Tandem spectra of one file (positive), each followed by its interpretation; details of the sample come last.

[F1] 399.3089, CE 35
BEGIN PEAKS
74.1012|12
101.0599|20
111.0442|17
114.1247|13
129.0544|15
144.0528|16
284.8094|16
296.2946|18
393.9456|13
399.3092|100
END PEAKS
Best ion formula, uncertain: C21H44NaO5+. Another ion of the same compound would help confirm this. Retention time: 6.8 min.

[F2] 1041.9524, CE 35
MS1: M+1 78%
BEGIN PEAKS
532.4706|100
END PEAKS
Composition C64H126N2NaO6+; not identified further. Another ion of the same compound would help confirm this. Much of the strong signal is not assigned to this ion. Retention time: 6.8 min.

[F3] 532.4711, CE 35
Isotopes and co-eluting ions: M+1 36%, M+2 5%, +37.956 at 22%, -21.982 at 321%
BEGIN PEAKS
89.0596|1
121.0650|1 C8H9O+
124.9622|1
133.0858|2
165.0913|1 C10H13O2+
233.1901|1 C16H25O+
277.2168|1 C18H29O2+
325.9739|1
403.2339|2
443.2429|1
515.3592|2
532.4710|100 precursor
END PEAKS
A weak lead: Cer 32:1;O2, C32H63NO3, [M+Na]+. Another ion of the same compound would help confirm this. Retention time: 6.8 min.

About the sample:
Organism: Homo sapiens
Acquired on: Obitrap ID-X Tribrid
Sample: clinical group: deceased body donor; decomposition stage: Fresh; material: tibial bone; method: reversed-phase C18, positive ESI, lipidomics; time: 2-10 days (fresh, pre-placement)
Title: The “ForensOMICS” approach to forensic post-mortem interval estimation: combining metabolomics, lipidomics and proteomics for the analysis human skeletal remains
